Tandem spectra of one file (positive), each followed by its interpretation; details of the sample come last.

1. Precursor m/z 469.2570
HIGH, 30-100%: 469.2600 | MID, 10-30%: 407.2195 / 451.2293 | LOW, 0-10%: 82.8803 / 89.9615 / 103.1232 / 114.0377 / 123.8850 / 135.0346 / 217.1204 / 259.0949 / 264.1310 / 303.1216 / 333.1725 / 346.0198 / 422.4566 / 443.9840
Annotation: Best ion formula, uncertain: C26H38NaO6+. Observed at 13.3 min.

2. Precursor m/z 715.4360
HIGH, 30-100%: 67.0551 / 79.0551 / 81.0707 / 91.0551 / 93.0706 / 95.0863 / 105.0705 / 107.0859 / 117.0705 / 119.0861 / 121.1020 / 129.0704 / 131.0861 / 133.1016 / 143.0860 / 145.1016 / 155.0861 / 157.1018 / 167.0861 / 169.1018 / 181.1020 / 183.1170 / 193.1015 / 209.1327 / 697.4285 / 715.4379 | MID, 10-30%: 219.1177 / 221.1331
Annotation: Low-mass fragments fit 169.1018 C13H13+, 157.1018 C12H13+, 155.0861 C12H11+, 145.1016 C11H13+, 143.0860 C11H11+, 133.1016 C10H13+, 131.0861 C10H11+, 129.0704 C10H9+, 121.1020 C9H13+, 119.0861 C9H11+, 117.0705 C9H9+, 107.0859 C8H11+, 105.0705 C8H9+, 95.0863 C7H11+, 93.0706 C7H9+, 91.0551 C7H7+, 81.0707 C6H9+. No confident formula. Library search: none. Observed at 13.3 min.

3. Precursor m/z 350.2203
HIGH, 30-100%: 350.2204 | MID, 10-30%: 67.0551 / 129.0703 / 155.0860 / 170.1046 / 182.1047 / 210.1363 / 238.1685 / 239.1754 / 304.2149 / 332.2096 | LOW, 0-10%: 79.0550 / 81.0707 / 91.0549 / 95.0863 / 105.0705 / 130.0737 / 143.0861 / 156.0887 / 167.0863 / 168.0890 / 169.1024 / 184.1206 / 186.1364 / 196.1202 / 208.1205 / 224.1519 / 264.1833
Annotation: Precursor loses H2O to 332.2096, CH2O2 to 304.2149. Tentative formulas, best first: C17H28N5O3+ (91% of fragment height). If right, neutral C17H27N5O3, [M+H]+. Under C17H28N5O3+: main product ions: 332.2096 C17H26N5O2+, 304.2149 C16H26N5O+, 264.1833 C13H22N5O+, 224.1519 C10H18N5O+, 210.1363 C9H16N5O+, 208.1205 C9H14N5O+, 196.1202 C8H14N5O+, 186.1364 C7H16N5O+, 184.1206 C7H14N5O+, 182.1047 C7H12N5O+, 170.1046 C6H12N5O+, 169.1024 C13H13+, 168.0890 C6H10N5O+, 167.0863 C13H11+, 156.0887 C5H10N5O+, 155.0860 C12H11+, 143.0861 C11H11+, 129.0703 C10H9+, 105.0705 C8H9+, 95.0863 C7H11+, 91.0549 C7H7+, 81.0707 C6H9+, 79.0550 C6H7+, 67.0551 C5H7+. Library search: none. Observed at 13.4 min.

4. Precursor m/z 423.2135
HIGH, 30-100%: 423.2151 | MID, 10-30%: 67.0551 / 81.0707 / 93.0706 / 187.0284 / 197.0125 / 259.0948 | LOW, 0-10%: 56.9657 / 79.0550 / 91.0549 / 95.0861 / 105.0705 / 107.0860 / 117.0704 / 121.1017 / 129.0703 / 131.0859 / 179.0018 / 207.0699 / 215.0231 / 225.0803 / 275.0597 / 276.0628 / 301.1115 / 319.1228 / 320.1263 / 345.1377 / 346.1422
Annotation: Low-mass fragments fit 131.0859 C10H11+, 129.0703 C10H9+, 121.1017 C9H13+, 117.0704 C9H9+, 107.0860 C8H11+, 105.0705 C8H9+, 95.0861 C7H11+, 93.0706 C7H9+, 91.0549 C7H7+. No confident formula. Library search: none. Observed at 13.5 min.

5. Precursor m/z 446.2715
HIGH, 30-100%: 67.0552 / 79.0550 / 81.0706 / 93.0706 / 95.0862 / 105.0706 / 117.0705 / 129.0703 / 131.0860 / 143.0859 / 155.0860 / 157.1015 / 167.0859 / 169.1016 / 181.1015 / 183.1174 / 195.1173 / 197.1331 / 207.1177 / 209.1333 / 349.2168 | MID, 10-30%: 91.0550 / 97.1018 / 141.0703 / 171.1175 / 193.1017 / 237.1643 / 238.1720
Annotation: Low-mass fragments fit 171.1175 C13H15+, 169.1016 C13H13+, 157.1015 C12H13+, 155.0860 C12H11+, 143.0859 C11H11+, 141.0703 C11H9+, 131.0860 C10H11+, 129.0703 C10H9+, 117.0705 C9H9+, 105.0706 C8H9+, 97.1018 C7H13+, 95.0862 C7H11+, 93.0706 C7H9+, 91.0550 C7H7+, 81.0706 C6H9+, 79.0550 C6H7+. Tentative formulas, best first: C29H36NO3+ (95% of fragment height). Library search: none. Observed at 13.5 min.

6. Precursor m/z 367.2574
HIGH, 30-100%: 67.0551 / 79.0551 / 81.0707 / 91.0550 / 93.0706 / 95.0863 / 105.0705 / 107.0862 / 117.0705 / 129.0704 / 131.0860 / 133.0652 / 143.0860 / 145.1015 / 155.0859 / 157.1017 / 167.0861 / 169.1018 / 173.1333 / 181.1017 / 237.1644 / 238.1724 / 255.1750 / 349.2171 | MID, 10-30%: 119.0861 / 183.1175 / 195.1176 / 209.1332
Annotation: Low-mass fragments fit 157.1017 C12H13+, 155.0859 C12H11+, 145.1015 C11H13+, 143.0860 C11H11+, 131.0860 C10H11+, 129.0704 C10H9+, 119.0861 C9H11+, 117.0705 C9H9+, 107.0862 C8H11+, 105.0705 C8H9+, 95.0863 C7H11+, 93.0706 C7H9+, 91.0550 C7H7+. No confident formula. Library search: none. Observed at 13.5 min.

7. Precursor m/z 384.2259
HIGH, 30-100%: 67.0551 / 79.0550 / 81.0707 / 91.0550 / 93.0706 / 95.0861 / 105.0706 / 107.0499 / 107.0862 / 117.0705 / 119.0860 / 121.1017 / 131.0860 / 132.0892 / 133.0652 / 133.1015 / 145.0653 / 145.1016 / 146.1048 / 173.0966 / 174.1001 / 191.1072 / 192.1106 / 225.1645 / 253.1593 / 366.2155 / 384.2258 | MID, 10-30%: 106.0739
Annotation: Precursor loses H2O to 366.2155. Low-mass fragments fit 145.1016 C11H13+, 133.1015 C10H13+, 131.0860 C10H11+, 121.1017 C9H13+, 119.0860 C9H11+, 117.0705 C9H9+, 107.0862 C8H11+, 107.0499 C7H7O+, 105.0706 C8H9+, 95.0861 C7H11+, 93.0706 C7H9+, 91.0550 C7H7+, 81.0707 C6H9+, 79.0550 C6H7+. No confident formula. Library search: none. Observed at 13.6 min.

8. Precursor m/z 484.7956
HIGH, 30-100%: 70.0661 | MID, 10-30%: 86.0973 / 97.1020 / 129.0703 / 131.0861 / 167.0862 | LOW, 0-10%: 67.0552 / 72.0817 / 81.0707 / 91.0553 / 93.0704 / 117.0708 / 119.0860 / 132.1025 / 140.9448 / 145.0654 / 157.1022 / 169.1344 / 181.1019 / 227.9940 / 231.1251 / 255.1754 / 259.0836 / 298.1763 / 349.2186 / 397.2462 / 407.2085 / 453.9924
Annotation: Low-mass fragments fit 169.1344 C9H17N2O+, 157.1022 C12H13+, 132.1025 C6H14NO2+, 131.0861 C10H11+, 129.0703 C10H9+, 119.0860 C9H11+, 117.0708 C9H9+, 97.1020 C7H13+, 93.0704 C7H9+, 81.0707 C6H9+. No confident formula. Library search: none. Observed at 13.7 min.

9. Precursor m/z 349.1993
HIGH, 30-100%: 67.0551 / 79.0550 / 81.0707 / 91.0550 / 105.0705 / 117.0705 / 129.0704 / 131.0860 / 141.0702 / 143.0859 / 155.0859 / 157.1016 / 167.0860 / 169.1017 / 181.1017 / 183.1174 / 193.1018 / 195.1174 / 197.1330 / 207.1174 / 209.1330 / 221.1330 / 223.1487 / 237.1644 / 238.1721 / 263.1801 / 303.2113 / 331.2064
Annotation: Best ion formula, uncertain: C18H30NaO5+. This ion alone may not settle the call. Observed at 13.7 min.
Assigned peaks: 67.0551 = C5H7+; 79.0550 = C6H7+; 81.0707 = C6H9+; 91.0550 = C7H7+; 105.0705 = C8H9+; 117.0705 = C9H9+; 129.0704 = C10H9+; 131.0860 = C10H11+; 141.0702 = C11H9+; 143.0859 = C11H11+; 155.0859 = C12H11+; 157.1016 = C12H13+; 167.0860 = C13H11+; 169.1017 = C13H13+; 181.1017 = C14H13+; 183.1174 = C14H15+; 193.1018 = C15H13+; 195.1174 = C15H15+; 197.1330 = C15H17+; 207.1174 = C16H15+; 209.1330 = C16H17+; 221.1330 = C17H17+; 223.1487 = C17H19+

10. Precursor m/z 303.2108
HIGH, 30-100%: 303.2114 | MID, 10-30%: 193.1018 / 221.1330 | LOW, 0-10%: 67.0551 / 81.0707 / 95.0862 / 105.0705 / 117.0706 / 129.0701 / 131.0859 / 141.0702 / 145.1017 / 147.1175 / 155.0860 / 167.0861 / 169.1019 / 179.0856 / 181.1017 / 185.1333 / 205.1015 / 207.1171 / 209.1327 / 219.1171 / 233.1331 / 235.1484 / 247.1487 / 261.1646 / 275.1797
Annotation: Best ion formula, uncertain: C23H27+. This ion alone may not settle the call. Observed at 13.9 min.
Assigned peaks: 67.0551 = C5H7+; 81.0707 = C6H9+; 95.0862 = C7H11+; 105.0705 = C8H9+; 117.0706 = C9H9+; 129.0701 = C10H9+; 131.0859 = C10H11+; 141.0702 = C11H9+; 145.1017 = C11H13+; 147.1175 = C11H15+; 155.0860 = C12H11+; 167.0861 = C13H11+; 169.1019 = C13H13+; 179.0856 = C14H11+; 181.1017 = C14H13+; 185.1333 = C14H17+; 193.1018 = C15H13+; 205.1015 = C16H13+ (loss of C7H14); 207.1171 = C16H15+ (loss of C7H12); 209.1327 = C16H17+ (loss of C7H10); 219.1171 = C17H15+ (loss of C6H12); 221.1330 = C17H17+ (loss of C6H10); 233.1331 = C18H17+ (loss of C5H10); 235.1484 = C18H19+ (loss of C5H8); 247.1487 = C19H19+ (loss of C4H8); 261.1646 = C20H21+ (loss of C3H6); 275.1797 = C21H23+ (loss of C2H4); 303.2114 = C23H27+ (precursor)

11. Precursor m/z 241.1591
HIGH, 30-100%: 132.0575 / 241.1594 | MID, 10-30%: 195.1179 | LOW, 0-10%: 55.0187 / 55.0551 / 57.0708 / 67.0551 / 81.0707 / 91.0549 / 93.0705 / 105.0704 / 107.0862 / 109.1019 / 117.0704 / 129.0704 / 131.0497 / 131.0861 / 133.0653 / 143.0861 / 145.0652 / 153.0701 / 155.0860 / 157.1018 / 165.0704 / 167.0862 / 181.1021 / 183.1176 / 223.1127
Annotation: Best ion formula, uncertain: C17H21O+. Observed at 14.0 min.
Assigned peaks: 55.0187 = C3H3O+; 55.0551 = C4H7+; 57.0708 = C4H9+; 67.0551 = C5H7+; 81.0707 = C6H9+; 91.0549 = C7H7+; 93.0705 = C7H9+; 105.0704 = C8H9+; 107.0862 = C8H11+; 109.1019 = C8H13+; 117.0704 = C9H9+; 129.0704 = C10H9+; 131.0497 = C9H7O+; 131.0861 = C10H11+; 132.0575 = C9H8O+•; 133.0653 = C9H9O+; 143.0861 = C11H11+ (loss of C6H10O); 145.0652 = C10H9O+ (loss of C7H12); 153.0701 = C12H9+ (loss of C5H12O); 155.0860 = C12H11+ (loss of C5H10O); 157.1018 = C12H13+ (loss of C5H8O); 167.0862 = C13H11+ (loss of C4H10O); 181.1021 = C14H13+ (loss of C3H8O); 183.1176 = C14H15+ (loss of C3H6O); 195.1179 = C15H15+ (loss of C2H6O); 241.1594 = C17H21O+ (precursor)

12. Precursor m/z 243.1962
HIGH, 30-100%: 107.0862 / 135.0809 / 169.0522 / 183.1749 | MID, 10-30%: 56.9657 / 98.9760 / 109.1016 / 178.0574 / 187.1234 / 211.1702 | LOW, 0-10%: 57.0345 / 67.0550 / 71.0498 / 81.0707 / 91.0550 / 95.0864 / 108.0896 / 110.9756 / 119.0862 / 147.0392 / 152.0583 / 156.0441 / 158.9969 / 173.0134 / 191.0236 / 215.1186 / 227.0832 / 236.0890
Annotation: Best ion formula, uncertain: C14H27O3+. Much of the strong signal is not assigned to this ion. Observed at 14.2 min.

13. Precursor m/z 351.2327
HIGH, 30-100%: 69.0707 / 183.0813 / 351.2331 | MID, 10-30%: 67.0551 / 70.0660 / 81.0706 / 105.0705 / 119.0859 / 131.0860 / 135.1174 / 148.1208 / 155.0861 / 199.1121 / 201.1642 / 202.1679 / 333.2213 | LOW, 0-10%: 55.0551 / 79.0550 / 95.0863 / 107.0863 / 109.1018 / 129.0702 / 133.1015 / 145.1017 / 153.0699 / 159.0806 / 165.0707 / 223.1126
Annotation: Low-mass fragments fit 165.0707 C13H9+, 155.0861 C12H11+, 145.1017 C11H13+, 135.1174 C10H15+, 133.1015 C10H13+, 131.0860 C10H11+, 129.0702 C10H9+, 119.0859 C9H11+, 109.1018 C8H13+, 107.0863 C8H11+, 105.0705 C8H9+, 95.0863 C7H11+, 81.0706 C6H9+, 79.0550 C6H7+. No confident formula. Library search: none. Observed at 14.3 min.

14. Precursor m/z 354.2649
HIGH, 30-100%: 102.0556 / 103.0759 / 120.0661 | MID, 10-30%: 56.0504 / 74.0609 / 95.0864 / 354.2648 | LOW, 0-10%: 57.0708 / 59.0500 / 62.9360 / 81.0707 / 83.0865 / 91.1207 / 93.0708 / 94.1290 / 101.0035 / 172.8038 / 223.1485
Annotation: C20H36NO4+; most likely C20H35NO4 as [M+H]+. No structure assigned. Observed at 14.3 min.
Assigned peaks: 56.0504 = C3H6N+; 59.0500 = C3H7O+; 74.0609 = C3H8NO+; 95.0864 = C7H11+; 102.0556 = C4H8NO2+; 103.0759 = C5H11O2+; 120.0661 = C4H10NO3+; 223.1485 = C17H19+; 354.2648 = C20H36NO4+ (precursor)

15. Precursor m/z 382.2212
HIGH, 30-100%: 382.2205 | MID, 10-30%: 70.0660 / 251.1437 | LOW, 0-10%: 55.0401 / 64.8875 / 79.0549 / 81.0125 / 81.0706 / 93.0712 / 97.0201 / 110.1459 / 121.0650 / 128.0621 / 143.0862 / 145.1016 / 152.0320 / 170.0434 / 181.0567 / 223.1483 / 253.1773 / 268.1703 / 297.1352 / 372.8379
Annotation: Composition C18H33NNaO6+; not identified further. This ion alone may not settle the call. Observed at 14.3 min.
Assigned peaks: 70.0660 = C4H8N+; 79.0549 = C6H7+; 81.0706 = C6H9+; 93.0712 = C7H9+; 121.0650 = C8H9O+; 128.0621 = C10H8+•; 143.0862 = C11H11+; 145.1016 = C11H13+; 152.0320 = C5H7NNaO3+; 170.0434 = C5H9NNaO4+; 223.1483 = C17H19+; 382.2205 = C18H33NNaO6+ (precursor)

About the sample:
Source: Bacillus amyloliquefaciens
Instrument: Q Exactive
Preparation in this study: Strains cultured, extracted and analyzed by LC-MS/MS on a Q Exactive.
This injection: strain: GZYCT-4
Dataset: Tiny Earth JGI strains Batch 1
